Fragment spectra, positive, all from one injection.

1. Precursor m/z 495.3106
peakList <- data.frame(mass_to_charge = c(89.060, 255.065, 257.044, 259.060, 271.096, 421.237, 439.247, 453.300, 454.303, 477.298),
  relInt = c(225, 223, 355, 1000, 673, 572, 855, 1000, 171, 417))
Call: By mass alone: 89.060 C4H9O2+. Retention time: 412 s.

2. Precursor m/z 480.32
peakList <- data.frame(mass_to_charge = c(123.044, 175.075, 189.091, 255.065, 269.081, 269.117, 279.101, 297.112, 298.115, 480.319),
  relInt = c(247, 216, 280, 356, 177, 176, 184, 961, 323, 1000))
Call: Best ion formula, uncertain: C31H43O4+. What was isolated is the M+1 isotope of that ion. Retention time: 427 s.

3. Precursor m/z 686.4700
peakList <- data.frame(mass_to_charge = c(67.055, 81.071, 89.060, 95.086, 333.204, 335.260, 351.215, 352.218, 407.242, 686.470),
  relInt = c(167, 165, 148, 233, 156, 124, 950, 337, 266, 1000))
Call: Best ion formula, uncertain: C39H66NaO8+. What was isolated is the M+1 isotope of that ion. Retention time: 441 s.

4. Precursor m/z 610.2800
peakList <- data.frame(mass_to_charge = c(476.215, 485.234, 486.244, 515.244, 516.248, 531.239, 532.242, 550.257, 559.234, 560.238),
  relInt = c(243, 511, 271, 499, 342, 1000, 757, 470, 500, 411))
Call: Not annotated. Retention time: 443 s.

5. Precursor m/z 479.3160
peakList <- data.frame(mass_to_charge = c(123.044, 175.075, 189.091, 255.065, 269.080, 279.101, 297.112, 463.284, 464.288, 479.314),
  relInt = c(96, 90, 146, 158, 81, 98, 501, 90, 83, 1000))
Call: By mass alone: 123.044 C7H7O2+. Retention time: 449 s.

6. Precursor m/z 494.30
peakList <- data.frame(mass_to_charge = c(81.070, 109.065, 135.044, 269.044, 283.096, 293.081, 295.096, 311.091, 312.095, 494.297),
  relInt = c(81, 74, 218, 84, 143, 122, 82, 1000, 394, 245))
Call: Best ion formula, uncertain: C31H41O5+. What was isolated is the M+1 isotope of that ion. Retention time: 453 s.

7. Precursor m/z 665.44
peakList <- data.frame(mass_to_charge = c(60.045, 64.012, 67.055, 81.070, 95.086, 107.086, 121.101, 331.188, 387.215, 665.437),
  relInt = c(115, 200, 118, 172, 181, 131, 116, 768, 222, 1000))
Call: By mass alone: 107.086 C8H11+, 95.086 C7H11+, 81.070 C6H9+, 67.055 C5H7+, 60.045 C2H6NO+. Retention time: 468 s.

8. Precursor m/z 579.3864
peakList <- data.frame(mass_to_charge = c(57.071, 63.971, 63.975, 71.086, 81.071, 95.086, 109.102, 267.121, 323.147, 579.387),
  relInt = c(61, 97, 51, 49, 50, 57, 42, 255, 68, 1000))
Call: By mass alone: 109.102 C8H13+, 95.086 C7H11+, 81.071 C6H9+, 71.086 C5H11+. Retention time: 469 s.

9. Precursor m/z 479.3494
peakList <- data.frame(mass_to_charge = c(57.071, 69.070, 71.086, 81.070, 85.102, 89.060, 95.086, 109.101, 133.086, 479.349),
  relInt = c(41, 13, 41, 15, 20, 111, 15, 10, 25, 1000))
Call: By mass alone: 109.101 C8H13+, 95.086 C7H11+, 89.060 C4H9O2+, 85.102 C6H13+, 81.070 C6H9+, 71.086 C5H11+, 69.070 C5H9+. Retention time: 494 s.

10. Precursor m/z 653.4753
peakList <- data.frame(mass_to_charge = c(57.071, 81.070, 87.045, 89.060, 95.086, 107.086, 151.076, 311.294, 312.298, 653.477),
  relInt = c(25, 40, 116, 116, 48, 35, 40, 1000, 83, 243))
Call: By mass alone: 89.060 C4H9O2+, 87.045 C4H7O2+. Retention time: 511 s.

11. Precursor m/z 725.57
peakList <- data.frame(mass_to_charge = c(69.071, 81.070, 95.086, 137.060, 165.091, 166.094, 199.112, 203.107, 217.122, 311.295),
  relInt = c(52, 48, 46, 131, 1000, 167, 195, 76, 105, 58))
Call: Unknown. Retention time: 580 s.

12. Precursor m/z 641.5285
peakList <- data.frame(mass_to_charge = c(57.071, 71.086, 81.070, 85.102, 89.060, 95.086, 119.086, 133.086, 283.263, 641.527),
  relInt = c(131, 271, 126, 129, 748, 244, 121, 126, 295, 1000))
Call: By mass alone: 133.086 C6H13O3+, 119.086 C9H11+, 95.086 C7H11+, 89.060 C4H9O2+, 85.102 C6H13+, 81.070 C6H9+, 71.086 C5H11+. Retention time: 599 s.

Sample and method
Organism: Euphorbiaceae
Instrument: Q-Exactive Plus
Preparation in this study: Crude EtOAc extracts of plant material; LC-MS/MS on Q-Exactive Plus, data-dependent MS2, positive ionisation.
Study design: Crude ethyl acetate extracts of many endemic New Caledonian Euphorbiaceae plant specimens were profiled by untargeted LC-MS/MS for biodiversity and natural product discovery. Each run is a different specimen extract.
Method: Q-Exactive Plus, ddMS2, positive mode
Material: plant crude extract
Setting: New Caledonia
Extract: ethyl acetate
Title: New Caledonian Euphorbiaceae part2
Accession: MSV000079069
